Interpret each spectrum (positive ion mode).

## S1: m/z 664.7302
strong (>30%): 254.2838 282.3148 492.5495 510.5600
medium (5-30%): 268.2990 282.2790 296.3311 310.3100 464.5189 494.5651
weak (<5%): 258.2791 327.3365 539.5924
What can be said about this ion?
No formula scored well. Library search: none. Elutes at 10.0 min.

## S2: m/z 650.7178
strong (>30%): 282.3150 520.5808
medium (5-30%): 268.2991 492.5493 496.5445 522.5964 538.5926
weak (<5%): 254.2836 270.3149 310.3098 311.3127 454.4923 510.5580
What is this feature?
No formula scored well. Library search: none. Elutes at 10.0 min.

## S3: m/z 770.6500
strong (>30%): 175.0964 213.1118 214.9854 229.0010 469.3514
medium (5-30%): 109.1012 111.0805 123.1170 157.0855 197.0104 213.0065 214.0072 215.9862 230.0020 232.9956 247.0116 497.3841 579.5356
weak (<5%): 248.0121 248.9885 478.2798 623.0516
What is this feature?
Small ions: 157.0855 C8H13O3+, 123.1170 C9H15+, 111.0805 C7H11O+, 109.1012 C8H13+. No formula scored well. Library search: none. Elutes at 10.0 min.

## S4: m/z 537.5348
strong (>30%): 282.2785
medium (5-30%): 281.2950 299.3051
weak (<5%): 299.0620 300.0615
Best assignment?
No formula scored well. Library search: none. Elutes at 10.1 min.

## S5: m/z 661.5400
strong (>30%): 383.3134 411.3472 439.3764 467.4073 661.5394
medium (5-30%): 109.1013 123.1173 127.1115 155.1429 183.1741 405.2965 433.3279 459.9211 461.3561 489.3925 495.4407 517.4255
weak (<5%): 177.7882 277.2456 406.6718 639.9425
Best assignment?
Small ions: 155.1429 C10H19O+, 127.1115 C8H15O+, 123.1173 C9H15+, 109.1013 C8H13+. No formula scored well. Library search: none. Elutes at 10.1 min.

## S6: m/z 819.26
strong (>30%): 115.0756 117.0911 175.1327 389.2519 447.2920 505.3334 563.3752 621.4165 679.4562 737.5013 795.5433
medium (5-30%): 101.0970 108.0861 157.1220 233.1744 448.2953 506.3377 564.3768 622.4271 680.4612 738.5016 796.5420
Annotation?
Small ions: 157.1220 C9H17O2+, 117.0911 C6H13O2+, 115.0756 C6H11O2+. No formula scored well. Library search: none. Elutes at 10.1 min.

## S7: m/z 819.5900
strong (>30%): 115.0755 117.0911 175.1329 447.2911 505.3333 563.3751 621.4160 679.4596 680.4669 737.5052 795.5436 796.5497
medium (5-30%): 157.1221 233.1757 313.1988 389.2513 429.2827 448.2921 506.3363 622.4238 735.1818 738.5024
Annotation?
Small ions: 157.1221 C9H17O2+, 117.0911 C6H13O2+, 115.0755 C6H11O2+. No formula scored well. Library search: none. Elutes at 10.1 min.

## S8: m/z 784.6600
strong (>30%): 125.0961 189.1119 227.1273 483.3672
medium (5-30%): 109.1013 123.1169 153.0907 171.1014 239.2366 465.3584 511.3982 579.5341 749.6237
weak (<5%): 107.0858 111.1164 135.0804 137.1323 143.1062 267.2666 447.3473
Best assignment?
Small ions: 171.1014 C9H15O3+, 125.0961 C8H13O+, 123.1169 C9H15+, 109.1013 C8H13+. No formula scored well. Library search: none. Elutes at 10.2 min.

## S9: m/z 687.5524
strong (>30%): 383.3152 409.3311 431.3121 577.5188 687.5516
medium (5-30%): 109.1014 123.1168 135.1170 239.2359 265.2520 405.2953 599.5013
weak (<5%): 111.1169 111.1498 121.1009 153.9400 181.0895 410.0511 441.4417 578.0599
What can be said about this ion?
Small ions: 135.1170 C10H15+, 123.1168 C9H15+, 121.1009 C9H13+, 111.1169 C8H15+, 109.1014 C8H13+. No formula scored well. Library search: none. Elutes at 10.2 min.

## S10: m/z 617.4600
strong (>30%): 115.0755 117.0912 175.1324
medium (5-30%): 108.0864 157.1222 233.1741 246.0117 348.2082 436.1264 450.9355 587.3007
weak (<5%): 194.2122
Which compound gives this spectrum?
Small ions: 157.1222 C9H17O2+, 117.0912 C6H13O2+, 115.0755 C6H11O2+. No formula scored well. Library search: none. Elutes at 10.3 min.

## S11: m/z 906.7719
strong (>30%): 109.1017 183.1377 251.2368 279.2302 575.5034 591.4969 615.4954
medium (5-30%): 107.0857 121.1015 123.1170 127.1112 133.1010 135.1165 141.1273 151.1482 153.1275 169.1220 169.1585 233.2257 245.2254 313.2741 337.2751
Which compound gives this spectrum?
Small ions: 169.1585 C11H21O+, 169.1220 C10H17O2+, 153.1275 C10H17O+, 151.1482 C11H19+, 141.1273 C9H17O+, 135.1165 C10H15+, 133.1010 C10H13+, 123.1170 C9H15+, 121.1015 C9H13+, 109.1017 C8H13+, 107.0857 C8H11+. No formula scored well. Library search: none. Elutes at 10.3 min.

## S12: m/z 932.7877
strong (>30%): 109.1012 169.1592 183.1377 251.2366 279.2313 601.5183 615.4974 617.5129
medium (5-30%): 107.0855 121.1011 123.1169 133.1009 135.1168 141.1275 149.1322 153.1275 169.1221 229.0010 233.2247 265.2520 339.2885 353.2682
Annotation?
Small ions: 169.1592 C11H21O+, 169.1221 C10H17O2+, 153.1275 C10H17O+, 149.1322 C11H17+, 141.1275 C9H17O+, 135.1168 C10H15+, 133.1009 C10H13+, 123.1169 C9H15+, 121.1011 C9H13+, 109.1012 C8H13+, 107.0855 C8H11+. No formula scored well. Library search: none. Elutes at 10.3 min.

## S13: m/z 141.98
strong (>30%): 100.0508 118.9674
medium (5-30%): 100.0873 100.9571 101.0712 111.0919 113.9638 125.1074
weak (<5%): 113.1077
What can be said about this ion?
No formula scored well. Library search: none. Elutes at 10.4 min.

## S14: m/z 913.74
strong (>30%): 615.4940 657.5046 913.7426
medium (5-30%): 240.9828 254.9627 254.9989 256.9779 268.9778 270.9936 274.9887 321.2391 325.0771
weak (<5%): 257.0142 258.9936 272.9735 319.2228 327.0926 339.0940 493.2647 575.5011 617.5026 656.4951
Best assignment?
Ion formula probably C55H100NaO8+. The selected precursor is its M+2 isotope peak. Confidence 0.55. Elutes at 10.4 min.

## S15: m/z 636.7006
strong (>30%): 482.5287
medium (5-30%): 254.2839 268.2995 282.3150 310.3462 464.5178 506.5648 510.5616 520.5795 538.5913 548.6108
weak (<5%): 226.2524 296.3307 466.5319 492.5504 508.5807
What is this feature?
No formula scored well. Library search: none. Elutes at 10.5 min.

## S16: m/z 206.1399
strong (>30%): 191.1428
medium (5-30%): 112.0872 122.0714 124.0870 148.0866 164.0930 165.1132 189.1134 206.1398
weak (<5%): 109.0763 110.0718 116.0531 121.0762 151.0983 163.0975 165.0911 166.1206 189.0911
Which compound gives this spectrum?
Small ions: 165.1132 C8H13N4+, 164.0930 C7H10N5+, 148.0866 C8H10N3+, 124.0870 C6H10N3+, 122.0714 C6H8N3+. No formula scored well. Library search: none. Elutes at 10.5 min.

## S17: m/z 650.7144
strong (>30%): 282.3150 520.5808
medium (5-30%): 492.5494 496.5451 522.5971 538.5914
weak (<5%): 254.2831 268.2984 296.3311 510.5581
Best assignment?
No formula scored well. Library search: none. Elutes at 10.6 min.

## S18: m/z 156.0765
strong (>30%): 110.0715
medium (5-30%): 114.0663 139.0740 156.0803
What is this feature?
No formula scored well. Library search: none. Elutes at 10.7 min.

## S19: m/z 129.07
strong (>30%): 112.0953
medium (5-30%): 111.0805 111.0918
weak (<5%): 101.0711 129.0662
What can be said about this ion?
No formula scored well. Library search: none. Elutes at 10.8 min.

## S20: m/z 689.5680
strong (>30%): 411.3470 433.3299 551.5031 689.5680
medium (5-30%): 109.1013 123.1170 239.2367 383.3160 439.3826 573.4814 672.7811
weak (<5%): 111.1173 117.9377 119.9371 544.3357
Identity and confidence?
Small ions: 123.1170 C9H15+, 111.1173 C8H15+, 109.1013 C8H13+. No formula scored well. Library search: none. Elutes at 11.0 min.

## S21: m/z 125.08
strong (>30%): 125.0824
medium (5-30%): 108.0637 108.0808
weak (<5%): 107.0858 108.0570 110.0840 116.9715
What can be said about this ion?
No formula scored well. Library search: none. Elutes at 11.1 min.

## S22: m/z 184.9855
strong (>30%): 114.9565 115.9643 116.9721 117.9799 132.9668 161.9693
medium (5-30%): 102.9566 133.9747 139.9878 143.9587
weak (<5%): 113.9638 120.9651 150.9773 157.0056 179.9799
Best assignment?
Likely inorganic or metal-containing ion. Confidence 0.80. Elutes at 11.2 min.

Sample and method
Organisms in the study include: Homo sapiens, Felis catus
MS platform: qExactive
Sample metadata: extract: 70% methanol swab extract; method: C18 reversed phase, positive mode, QExactive, data-dependent MS/MS
Study: Fermentation Festival Samples GNPS
Tags: Fermentation
Accession: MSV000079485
